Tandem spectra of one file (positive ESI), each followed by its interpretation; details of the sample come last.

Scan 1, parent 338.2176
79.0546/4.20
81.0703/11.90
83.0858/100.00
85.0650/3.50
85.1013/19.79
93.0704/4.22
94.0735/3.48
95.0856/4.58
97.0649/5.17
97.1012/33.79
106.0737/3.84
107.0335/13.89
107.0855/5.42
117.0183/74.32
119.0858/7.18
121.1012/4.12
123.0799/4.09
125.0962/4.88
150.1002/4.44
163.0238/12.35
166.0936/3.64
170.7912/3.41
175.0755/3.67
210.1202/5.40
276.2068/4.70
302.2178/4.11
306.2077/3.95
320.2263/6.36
Tentative formulas, best first: C15H32NO7+ 0.79. If right, neutral C15H28O7, [M+NH4]+. Under C15H32NO7+: fragments: 163.0238 C5H7O6+, 125.0962 C8H13O+, 123.0799 C8H11O+, 121.1012 C9H13+, 119.0858 C9H11+, 117.0183 C4H5O4+, 107.0855 C8H11+, 107.0335 C3H7O4+, 97.1012 C7H13+, 97.0649 C6H9O+, 95.0856 C7H11+, 93.0704 C7H9+, 85.1013 C6H13+, 83.0858 C6H11+, 81.0703 C6H9+, 79.0546 C6H7+. Elutes at 294 s.

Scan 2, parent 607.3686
491.3166/1.15
535.3455/35.03 "C25H52NaO10+ (C3H4O2 lost)"
549.3621/12.77
607.3672/100.00 "precursor"
Likely formula C28H56O12 ([M+Na]+, ion C28H56NaO12+). This ion alone may not settle the call. Elutes at 266 s.

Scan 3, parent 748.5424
75.0444/8.95 "C3H7O2+"
81.0703/3.03
83.0857/6.84 "C6H11+"
85.0650/4.48 "C5H9O+"
87.0442/16.39 "C4H7O2+"
87.0806/3.94
89.0599/63.57 "C4H9O2+"
97.0648/7.76 "C6H9O+"
99.0807/9.96 "C6H11O+"
101.0598/31.54 "C5H9O2+"
101.0961/4.09 "C6H13O+"
103.0391/12.46 "C4H7O3+"
103.0755/100.00 "C5H11O2+"
115.0755/21.19 "C6H11O2+"
117.0548/13.90 "C5H9O3+"
117.0912/35.33 "C6H13O2+"
131.0707/8.82 "C6H11O3+"
133.0862/15.37
145.0859/3.59
147.1018/26.88 "C7H15O3+"
161.1175/25.66 "C8H17O3+"
173.1178/3.07
175.1333/10.64 "C9H19O3+"
191.1277/3.96
205.1436/7.53 "C10H21O4+"
219.1593/10.11 "C11H23O4+"
263.1878/3.00
447.3464/3.02
Likely formula C36H74O14 ([M+NH4]+, ion C36H78NO14+). Elutes at 294 s.

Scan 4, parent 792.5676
75.0445/6.06 "C3H7O2+"
83.0857/5.23 "C6H11+"
87.0442/15.56 "C4H7O2+"
87.0806/5.22 "C5H11O+"
89.0599/59.28 "C4H9O2+"
97.0650/9.41 "C6H9O+"
99.0443/3.23
99.0807/11.33 "C6H11O+"
101.0599/34.64 "C5H9O2+"
101.0961/4.81 "C6H13O+"
103.0392/8.85 "C4H7O3+"
103.0755/100.00 "C5H11O2+"
113.0598/3.49
115.0754/22.92 "C6H11O2+"
117.0550/14.36 "C5H9O3+"
117.0912/30.86 "C6H13O2+"
131.0704/10.91 "C6H11O3+"
133.0861/23.96
145.0868/4.34 "C7H13O3+"
147.1017/26.76 "C7H15O3+"
161.1177/23.03 "C8H17O3+"
173.1171/6.09 "C9H17O3+"
175.1330/8.67 "C9H19O3+"
177.1123/3.64
191.1280/6.77 "C9H19O4+"
205.1438/8.48 "C10H21O4+"
219.1596/6.59 "C11H23O4+"
447.3491/4.28
Ion formula probably C38H82NO15+. Elutes at 292 s.

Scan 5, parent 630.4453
75.0444/11.04 "C3H7O2+"
81.0700/16.94 "C6H9+"
85.0650/8.97 "C5H9O+"
87.0444/22.75 "C4H7O2+"
87.0804/8.22 "C5H11O+"
89.0599/69.97 "C4H9O2+"
95.0856/17.21 "C7H11+"
97.0650/34.84 "C6H9O+"
99.0442/8.54 "C5H7O2+"
99.0804/10.99 "C6H11O+"
101.0598/93.26 "C5H9O2+"
103.0391/13.42 "C4H7O3+"
103.0754/100.00 "C5H11O2+"
107.0856/11.75 "C8H11+"
115.0755/96.78 "C6H11O2+"
117.0546/20.04 "C5H9O3+"
117.0910/32.91 "C6H13O2+"
125.0963/16.24 "C8H13O+"
131.0706/19.53 "C6H11O3+"
133.0863/27.56
137.1329/16.74 "C10H17+"
143.1066/9.15 "C8H15O2+"
147.1017/20.25 "C7H15O3+"
155.1434/10.58 "C10H19O+"
161.1171/23.85 "C8H17O3+"
205.1436/10.58 "C10H21O4+"
219.1592/8.07 "C11H23O4+"
229.1440/70.36 "C12H21O4+"
Likely formula C30H60O12 ([M+NH4]+, ion C30H64NO12+). This scan alone may not settle the call. Elutes at 267 s.

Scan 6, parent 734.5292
75.0446/6.28 "C3H7O2+"
83.0857/6.98 "C6H11+"
87.0442/17.55 "C4H7O2+"
87.0807/3.86
89.0598/100.00 "C4H9O2+"
95.0493/4.43 "C6H7O+"
97.0648/8.14 "C6H9O+"
99.0804/7.65 "C6H11O+"
101.0598/31.52 "C5H9O2+"
101.0964/4.30 "C6H13O+"
103.0391/20.34 "C4H7O3+"
103.0755/81.93 "C5H11O2+"
115.0755/21.33 "C6H11O2+"
117.0546/17.13 "C5H9O3+"
117.0913/17.87 "C6H13O2+"
129.0906/3.98
131.0703/7.06 "C6H11O3+"
133.0861/26.42
143.1067/4.52 "C8H15O2+"
145.0859/3.82
147.1019/35.84 "C7H15O3+"
159.1016/4.32 "C8H15O3+"
161.1173/16.10 "C8H17O3+"
173.1180/4.17 "C9H17O3+"
175.1334/7.10 "C9H19O3+"
191.1277/4.85 "C9H19O4+"
205.1439/9.28 "C10H21O4+"
219.1592/6.15 "C11H23O4+"
Ion formula probably C35H76NO14+. Elutes at 279 s.

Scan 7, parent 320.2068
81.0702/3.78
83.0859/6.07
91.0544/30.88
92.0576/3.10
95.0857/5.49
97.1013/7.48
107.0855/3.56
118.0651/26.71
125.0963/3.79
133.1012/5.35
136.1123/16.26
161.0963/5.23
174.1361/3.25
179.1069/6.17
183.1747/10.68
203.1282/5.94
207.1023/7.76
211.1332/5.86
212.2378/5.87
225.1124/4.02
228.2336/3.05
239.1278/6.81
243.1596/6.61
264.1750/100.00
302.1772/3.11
Fragments with one fitting formula: 118.0651 C8H8N+, 97.1013 C7H13+, 95.0857 C7H11+, 91.0544 C7H7+, 83.0859 C6H11+. Elutes at 288 s.

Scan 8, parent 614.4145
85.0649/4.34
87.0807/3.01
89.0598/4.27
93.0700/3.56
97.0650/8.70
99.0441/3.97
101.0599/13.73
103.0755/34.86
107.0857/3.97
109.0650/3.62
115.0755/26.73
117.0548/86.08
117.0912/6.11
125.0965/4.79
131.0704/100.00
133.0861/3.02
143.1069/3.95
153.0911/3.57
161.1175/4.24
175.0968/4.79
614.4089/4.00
Fragments with one fitting formula: 131.0704 C6H11O3+, 117.0912 C6H13O2+, 117.0548 C5H9O3+, 115.0755 C6H11O2+, 103.0755 C5H11O2+, 101.0599 C5H9O2+, 97.0650 C6H9O+. Elutes at 288 s.

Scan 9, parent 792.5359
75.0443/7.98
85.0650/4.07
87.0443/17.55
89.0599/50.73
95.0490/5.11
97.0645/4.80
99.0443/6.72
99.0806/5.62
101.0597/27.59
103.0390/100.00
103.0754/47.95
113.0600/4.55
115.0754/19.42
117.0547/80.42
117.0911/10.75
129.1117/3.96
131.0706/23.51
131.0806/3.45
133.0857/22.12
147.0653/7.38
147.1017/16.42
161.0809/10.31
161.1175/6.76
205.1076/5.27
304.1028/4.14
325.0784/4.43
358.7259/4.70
Fragments with one fitting formula: 161.1175 C8H17O3+, 147.1017 C7H15O3+, 147.0653 C6H11O4+, 131.0706 C6H11O3+, 117.0911 C6H13O2+, 117.0547 C5H9O3+, 115.0754 C6H11O2+, 103.0754 C5H11O2+, 103.0390 C4H7O3+, 101.0597 C5H9O2+, 99.0806 C6H11O+, 99.0443 C5H7O2+, 95.0490 C6H7O+, 89.0599 C4H9O2+, 87.0443 C4H7O2+, 75.0443 C3H7O2+. Elutes at 284 s.

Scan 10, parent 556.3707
85.0648/3.03
87.0442/3.16
97.0651/7.39 "C6H9O+"
101.0598/9.57 "C5H9O2+"
103.0755/14.54 "C5H11O2+"
115.0755/18.92 "C6H11O2+"
117.0548/100.00 "C5H9O3+"
131.0705/33.23 "C6H11O3+"
175.0970/5.62 "C8H15O4+"
Likely formula C26H50O11 ([M+NH4]+, ion C26H54NO11+). Elutes at 272 s.

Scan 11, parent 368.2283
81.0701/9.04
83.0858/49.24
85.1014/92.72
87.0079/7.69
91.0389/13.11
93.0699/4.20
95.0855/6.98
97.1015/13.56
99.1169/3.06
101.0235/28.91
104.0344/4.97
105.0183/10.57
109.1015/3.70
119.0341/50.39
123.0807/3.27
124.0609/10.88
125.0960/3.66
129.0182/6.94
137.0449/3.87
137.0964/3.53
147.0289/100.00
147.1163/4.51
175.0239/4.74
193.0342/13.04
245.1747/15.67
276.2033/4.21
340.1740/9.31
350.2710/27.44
Fragments with one fitting formula: 147.0289 C5H7O5+, 119.0341 C4H7O4+, 105.0183 C3H5O4+, 101.0235 C4H5O3+, 97.1015 C7H13+, 95.0855 C7H11+, 91.0389 C3H7O3+, 87.0079 C3H3O3+, 85.1014 C6H13+, 83.0858 C6H11+, 81.0701 C6H9+. Elutes at 283 s.

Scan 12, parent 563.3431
89.0597/0.56
107.0856/0.79 "C8H11+"
109.0648/0.72 "C7H9O+"
125.0962/0.90 "C8H13O+"
145.1017/0.58
331.1732/0.88 "C14H28NaO7+"
331.2103/0.55
363.2162/0.63
371.2031/0.61
389.2150/0.72 "C17H34NaO8+"
447.2900/0.74
491.3192/12.81 "C23H48NaO9+ (C3H4O2 lost)"
505.3363/17.65
545.3428/0.67
563.3428/100.00 "precursor"
Likely formula C26H52O11 ([M+Na]+, ion C26H52NaO11+). This ion alone may not settle the call. Elutes at 268 s.

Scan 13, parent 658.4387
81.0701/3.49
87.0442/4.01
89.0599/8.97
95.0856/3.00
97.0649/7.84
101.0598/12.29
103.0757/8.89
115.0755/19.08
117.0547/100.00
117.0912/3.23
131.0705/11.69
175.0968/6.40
Tentative formulas, best first: C31H64NO13+ 0.85. If right, neutral C31H60O13, [M+NH4]+. Under C31H64NO13+: main product ions: 175.0968 C8H15O4+, 131.0705 C6H11O3+, 117.0547 C5H9O3+, 115.0755 C6H11O2+, 103.0757 C5H11O2+, 101.0598 C5H9O2+, 97.0649 C6H9O+, 89.0599 C4H9O2+, 87.0442 C4H7O2+. Elutes at 290 s.

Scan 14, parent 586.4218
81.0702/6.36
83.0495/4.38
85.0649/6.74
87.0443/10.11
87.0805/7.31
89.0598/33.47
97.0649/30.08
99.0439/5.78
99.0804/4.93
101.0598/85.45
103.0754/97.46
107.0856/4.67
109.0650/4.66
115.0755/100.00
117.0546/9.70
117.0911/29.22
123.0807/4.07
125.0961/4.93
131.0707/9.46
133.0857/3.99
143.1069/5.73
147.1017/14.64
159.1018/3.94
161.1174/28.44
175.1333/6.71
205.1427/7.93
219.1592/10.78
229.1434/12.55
Fragments with one fitting formula: 161.1174 C8H17O3+, 147.1017 C7H15O3+, 143.1069 C8H15O2+, 131.0707 C6H11O3+, 117.0911 C6H13O2+, 117.0546 C5H9O3+, 115.0755 C6H11O2+, 103.0754 C5H11O2+, 101.0598 C5H9O2+, 99.0439 C5H7O2+, 97.0649 C6H9O+, 89.0598 C4H9O2+, 87.0805 C5H11O+, 87.0443 C4H7O2+, 85.0649 C5H9O+, 81.0702 C6H9+. Tentative formulas, best first: C34H56N3O5+ 0.40. Elutes at 267 s.

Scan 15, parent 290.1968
79.0544/6.09 "C6H7+"
88.0759/19.19
93.0700/7.18 "C7H9+"
109.1014/8.51 "C8H13+"
111.0441/21.31 "C6H7O2+"
111.0806/7.58 "C7H11O+"
115.0390/4.81 "C5H7O3+"
118.0860/11.07
119.0856/4.72 "C9H11+"
122.0813/9.87
132.0890/5.52
134.0709/5.63
135.1166/4.26 "C10H15+"
145.1015/6.00 "C11H13+"
149.0964/5.21 "C10H13O+"
153.1271/17.90 "C10H17O+"
163.1123/26.55 "C11H15O+"
173.0961/7.06 "C12H13O+"
181.1223/37.85 "C11H17O2+"
191.1067/38.71 "C12H15O2+ (C2H13NO3 lost)"
209.1173/10.46 "C12H17O3+ (C2H11NO2 lost)"
216.1833/4.81
227.1282/55.54 "C12H19O4+ (C2H9NO lost)"
241.1436/15.07 "C13H21O4+ (CH7NO lost)"
242.2482/100.00
242.2728/4.91
258.1940/4.46
272.1708/10.01
Likely formula C14H24O5 ([M+NH4]+, ion C14H28NO5+). Elutes at 290 s.

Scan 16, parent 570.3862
85.0650/3.89
89.0598/4.01 "C4H9O2+"
95.0855/3.63
97.0649/6.26 "C6H9O+"
101.0598/9.76 "C5H9O2+"
103.0755/18.40 "C5H11O2+"
107.0857/3.15
115.0755/22.05 "C6H11O2+"
117.0911/4.81 "C6H13O2+"
123.0806/3.35
125.0960/3.00
131.0704/100.00 "C6H11O3+"
155.1431/4.86 "C10H19O+"
171.1378/3.47
189.1121/5.87 "C9H17O4+"
Ion formula probably C27H56NO11+. This ion alone may not settle the call. Elutes at 290 s.

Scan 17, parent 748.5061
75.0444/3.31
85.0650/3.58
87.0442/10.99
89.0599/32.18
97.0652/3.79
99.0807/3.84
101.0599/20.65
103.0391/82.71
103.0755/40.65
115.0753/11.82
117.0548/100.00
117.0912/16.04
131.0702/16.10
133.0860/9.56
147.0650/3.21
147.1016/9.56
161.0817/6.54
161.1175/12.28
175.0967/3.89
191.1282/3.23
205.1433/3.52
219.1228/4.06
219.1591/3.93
Fragments with one fitting formula: 161.1175 C8H17O3+, 147.1016 C7H15O3+, 131.0702 C6H11O3+, 117.0912 C6H13O2+, 117.0548 C5H9O3+, 115.0753 C6H11O2+, 103.0755 C5H11O2+, 103.0391 C4H7O3+, 101.0599 C5H9O2+, 89.0599 C4H9O2+, 87.0442 C4H7O2+. Tentative formulas, best first: C35H74NO15+ 0.29. Elutes at 283 s.

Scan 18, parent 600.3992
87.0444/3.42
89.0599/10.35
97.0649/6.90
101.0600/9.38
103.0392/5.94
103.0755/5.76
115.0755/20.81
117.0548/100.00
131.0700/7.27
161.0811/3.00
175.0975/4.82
Fragments with one fitting formula: 117.0548 C5H9O3+, 115.0755 C6H11O2+, 103.0755 C5H11O2+, 103.0392 C4H7O3+, 101.0600 C5H9O2+, 97.0649 C6H9O+, 89.0599 C4H9O2+. Elutes at 273 s.

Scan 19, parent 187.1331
81.0702/57.36 "C6H9+"
83.0857/21.71 "C6H11+"
85.0647/7.50 "C5H9O+"
91.0544/21.50 "C7H7+ (C3H12O3 lost)"
93.0699/13.33 "C7H9+ (C3H10O3 lost)"
95.0856/41.23 "C7H11+ (C3H8O3 lost)"
105.0700/15.02 "C8H9+ (C2H10O3 lost)"
107.0857/12.49 "C8H11+ (C2H8O3 lost)"
109.1013/91.26 "C8H13+ (C2H6O3 lost)"
117.0698/16.28 "C9H9+ (CH10O3 lost)"
119.0855/11.74 "C9H11+ (CH8O3 lost)"
123.0808/15.12 "C8H11O+ (C2H8O2 lost)"
123.1170/61.16 "C9H15+ (CH2O2 + H2O lost)"
127.0759/8.28 "C7H11O2+ (C3H8O lost)"
128.0629/8.08
131.0853/41.48
133.1014/21.66
141.0702/11.66
143.0851/9.46
145.0647/8.95
145.1014/100.00
155.0708/13.98
155.1066/12.40 "C9H15O2+ (CH4O lost)"
159.0806/24.06
159.1172/38.88
169.1016/12.88
172.0888/7.45
173.1177/17.66 "C9H17O3+ (CH2 lost)"
Likely formula C10H18O3 ([M+H]+, ion C10H19O3+). Elutes at 271 s.

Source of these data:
Organism listed for the study: Homo sapiens
Acquired on: Q Exactive
Preparation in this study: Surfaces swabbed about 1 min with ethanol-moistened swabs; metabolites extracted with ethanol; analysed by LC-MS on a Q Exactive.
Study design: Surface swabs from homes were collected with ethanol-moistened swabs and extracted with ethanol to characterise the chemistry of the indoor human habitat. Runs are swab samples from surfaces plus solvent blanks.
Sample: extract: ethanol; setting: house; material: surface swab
Study: Homechem LCMS data
